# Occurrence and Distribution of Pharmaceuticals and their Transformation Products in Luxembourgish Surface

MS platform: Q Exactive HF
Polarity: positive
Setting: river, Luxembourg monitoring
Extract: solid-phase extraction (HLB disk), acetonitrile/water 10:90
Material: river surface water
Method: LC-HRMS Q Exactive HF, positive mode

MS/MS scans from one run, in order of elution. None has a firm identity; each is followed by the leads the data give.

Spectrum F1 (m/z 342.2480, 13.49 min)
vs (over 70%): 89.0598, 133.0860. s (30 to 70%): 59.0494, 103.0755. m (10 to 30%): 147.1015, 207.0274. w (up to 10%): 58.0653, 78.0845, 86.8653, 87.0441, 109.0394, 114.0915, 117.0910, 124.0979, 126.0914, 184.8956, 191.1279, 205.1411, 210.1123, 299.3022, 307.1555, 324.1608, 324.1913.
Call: Likely formula C15H32O7 ([M+NH4]+, ion C15H36NO7+). Likely class: Organooxygen compounds. Confidence 0.89.
Assigned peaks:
- 147.1015 C7H15O3+
- 133.0860 C6H13O3+
- 117.0910 C6H13O2+
- 103.0755 C5H11O2+
- 89.0598 C4H9O2+
- 87.0441 C4H7O2+
- 59.0494 C3H7O+
Candidates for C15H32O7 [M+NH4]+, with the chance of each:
- CC(CO)OCC(C)OCC(C)OCCOCCOCCO (in silico), p=6%
- CC(O)COC(C)COC(C)COCCOCCOCCO (in silico), p=6%
- CCOCCOCCOCCOCCOCCOCCOC, p=6%
- other, p=82%

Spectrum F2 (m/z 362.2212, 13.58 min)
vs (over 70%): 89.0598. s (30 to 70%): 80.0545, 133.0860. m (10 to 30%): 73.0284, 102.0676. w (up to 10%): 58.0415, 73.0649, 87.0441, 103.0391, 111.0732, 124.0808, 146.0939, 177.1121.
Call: Fragments with one fitting formula: 103.0391 C4H7O3+, 89.0598 C4H9O2+, 87.0441 C4H7O2+, 73.0284 C3H5O2+.

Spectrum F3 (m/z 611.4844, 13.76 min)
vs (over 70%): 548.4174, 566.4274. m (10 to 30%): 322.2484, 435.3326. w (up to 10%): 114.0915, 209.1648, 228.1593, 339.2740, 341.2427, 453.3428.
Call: Neutral losses: C2H7N to 566.4274.

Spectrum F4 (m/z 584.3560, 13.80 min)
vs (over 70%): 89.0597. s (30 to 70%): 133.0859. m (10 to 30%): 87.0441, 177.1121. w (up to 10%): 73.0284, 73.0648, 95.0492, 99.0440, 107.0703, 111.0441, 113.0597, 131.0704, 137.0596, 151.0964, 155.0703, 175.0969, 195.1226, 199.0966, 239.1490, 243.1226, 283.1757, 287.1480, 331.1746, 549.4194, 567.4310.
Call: Fragments with one fitting formula: 111.0441 C6H7O2+, 95.0492 C6H7O+, 89.0597 C4H9O2+, 87.0441 C4H7O2+. Tentative formulas, best first: C27H55NO10P+, score 0.21.

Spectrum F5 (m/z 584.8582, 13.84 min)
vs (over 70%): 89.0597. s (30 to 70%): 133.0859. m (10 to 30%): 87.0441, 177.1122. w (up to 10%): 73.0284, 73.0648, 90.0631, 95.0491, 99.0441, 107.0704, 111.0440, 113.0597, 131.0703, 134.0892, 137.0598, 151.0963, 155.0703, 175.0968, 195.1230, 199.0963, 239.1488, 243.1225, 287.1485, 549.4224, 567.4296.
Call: Fragments with one fitting formula: 89.0597 C4H9O2+, 87.0441 C4H7O2+, 73.0284 C3H5O2+.

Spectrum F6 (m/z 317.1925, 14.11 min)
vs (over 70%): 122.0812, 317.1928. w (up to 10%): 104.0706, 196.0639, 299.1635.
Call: Ion formula probably C14H30NaO6+. Another ion of the same compound would help confirm this. Much of the strong signal is not assigned to this ion.

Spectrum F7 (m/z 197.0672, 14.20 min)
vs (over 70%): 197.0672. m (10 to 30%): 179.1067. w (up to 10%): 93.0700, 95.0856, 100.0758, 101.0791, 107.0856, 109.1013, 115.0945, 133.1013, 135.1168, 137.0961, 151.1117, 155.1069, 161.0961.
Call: Fragments with one fitting formula: 100.0758 C5H10NO+, 93.0700 C7H9+.

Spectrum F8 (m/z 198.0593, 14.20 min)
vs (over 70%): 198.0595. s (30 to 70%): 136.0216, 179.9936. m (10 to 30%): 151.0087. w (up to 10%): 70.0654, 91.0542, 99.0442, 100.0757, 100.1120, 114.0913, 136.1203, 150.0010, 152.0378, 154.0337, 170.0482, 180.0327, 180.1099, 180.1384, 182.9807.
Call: Ion formula probably C6H13FNO3S+. The call may need more than this one scan.

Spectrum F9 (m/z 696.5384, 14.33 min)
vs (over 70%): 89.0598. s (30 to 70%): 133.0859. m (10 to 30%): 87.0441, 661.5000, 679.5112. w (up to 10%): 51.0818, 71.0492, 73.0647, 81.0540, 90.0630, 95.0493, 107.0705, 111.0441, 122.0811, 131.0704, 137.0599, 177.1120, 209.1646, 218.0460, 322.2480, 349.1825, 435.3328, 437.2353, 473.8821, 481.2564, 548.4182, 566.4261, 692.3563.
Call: Ion formula probably C36H70N7O6+. Another ion of the same compound would help confirm this. Confidence 0.75.
Assigned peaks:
- 679.5112 C36H67N6O6+ (loss of NH3)
- 661.5000 C36H65N6O5+ (loss of H2O + NH3)
- 548.4182 C30H54N5O4+
- 435.3328 C24H43N4O3+
- 349.1825 C12H25N6O6+
- 322.2480 C18H32N3O2+
- 209.1646 C12H21N2O+
- 131.0704 C6H11O3+
- 122.0811 C4H12NO3+
- 95.0493 C6H7O+
- 87.0441 C4H7O2+

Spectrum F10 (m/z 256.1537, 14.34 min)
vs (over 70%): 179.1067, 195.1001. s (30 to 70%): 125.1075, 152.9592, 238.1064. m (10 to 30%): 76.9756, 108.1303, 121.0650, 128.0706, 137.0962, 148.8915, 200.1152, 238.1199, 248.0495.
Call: Ion formula probably C13H22NO4+. Another ion of the same compound would help confirm this.

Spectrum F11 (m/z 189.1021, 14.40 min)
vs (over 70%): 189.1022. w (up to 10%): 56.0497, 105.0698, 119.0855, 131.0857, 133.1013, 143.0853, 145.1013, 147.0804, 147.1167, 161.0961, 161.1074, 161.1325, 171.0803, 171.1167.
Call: Ion formula probably C11H13N2O+.

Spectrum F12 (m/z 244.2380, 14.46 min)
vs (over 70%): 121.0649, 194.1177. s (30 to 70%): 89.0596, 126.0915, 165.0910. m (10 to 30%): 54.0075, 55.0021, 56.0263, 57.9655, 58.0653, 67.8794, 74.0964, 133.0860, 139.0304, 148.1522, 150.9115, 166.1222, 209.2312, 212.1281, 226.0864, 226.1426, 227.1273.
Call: Fragments with one fitting formula: 74.0964 C4H12N+, 58.0653 C3H8N+.

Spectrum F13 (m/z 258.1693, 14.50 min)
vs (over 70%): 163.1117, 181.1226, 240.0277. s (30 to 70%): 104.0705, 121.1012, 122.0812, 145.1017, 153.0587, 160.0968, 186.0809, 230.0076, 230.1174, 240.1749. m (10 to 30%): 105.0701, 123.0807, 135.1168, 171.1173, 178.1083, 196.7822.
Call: Fragments with one fitting formula: 135.1168 C10H15+, 123.0807 C8H11O+, 122.0812 C4H12NO3+, 121.1012 C9H13+, 104.0705 C4H10NO2+.

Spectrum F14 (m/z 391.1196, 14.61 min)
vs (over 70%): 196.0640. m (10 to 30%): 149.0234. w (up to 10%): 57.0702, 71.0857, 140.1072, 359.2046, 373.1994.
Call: The ion at 196.0640 would be the monomer if this is a proton-bound dimer. Tentative formulas, best first: C23H20ClN2O2+, score 0.16.

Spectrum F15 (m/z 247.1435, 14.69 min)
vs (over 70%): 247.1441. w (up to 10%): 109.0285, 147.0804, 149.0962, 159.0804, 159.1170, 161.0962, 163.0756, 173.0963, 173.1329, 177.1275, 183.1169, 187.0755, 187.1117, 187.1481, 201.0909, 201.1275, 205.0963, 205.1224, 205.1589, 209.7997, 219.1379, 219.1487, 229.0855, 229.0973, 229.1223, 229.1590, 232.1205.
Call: Neutral losses: CO to 219.1487, C3H6 to 205.0963. Fragments with one fitting formula: 173.1329 C13H17+, 159.1170 C12H15+, 149.0962 C10H13O+, 109.0285 C6H5O2+.

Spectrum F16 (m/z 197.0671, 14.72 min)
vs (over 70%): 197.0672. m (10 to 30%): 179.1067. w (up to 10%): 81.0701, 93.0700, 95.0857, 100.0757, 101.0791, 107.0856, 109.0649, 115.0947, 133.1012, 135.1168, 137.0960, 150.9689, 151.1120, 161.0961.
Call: No confident match or formula.

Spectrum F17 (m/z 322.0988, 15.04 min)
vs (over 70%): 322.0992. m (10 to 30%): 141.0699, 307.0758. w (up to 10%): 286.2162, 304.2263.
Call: Ion formula probably C20H17ClNO+. Confidence 0.52.
Assigned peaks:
- 322.0992 C20H17ClNO+ precursor
- 307.0758 C19H14ClNO+•
- 141.0699 C11H9+

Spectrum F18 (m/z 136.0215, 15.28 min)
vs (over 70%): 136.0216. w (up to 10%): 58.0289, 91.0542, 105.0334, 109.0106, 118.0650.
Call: The ion is C7H6NS+.

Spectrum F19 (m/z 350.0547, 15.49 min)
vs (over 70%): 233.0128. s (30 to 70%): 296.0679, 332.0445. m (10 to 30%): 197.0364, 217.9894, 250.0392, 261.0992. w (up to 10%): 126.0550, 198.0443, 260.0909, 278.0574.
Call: Neutral losses: H2O to 332.0445. Tentative formulas, best first: C14H18Cl2NO5+, score 0.29.
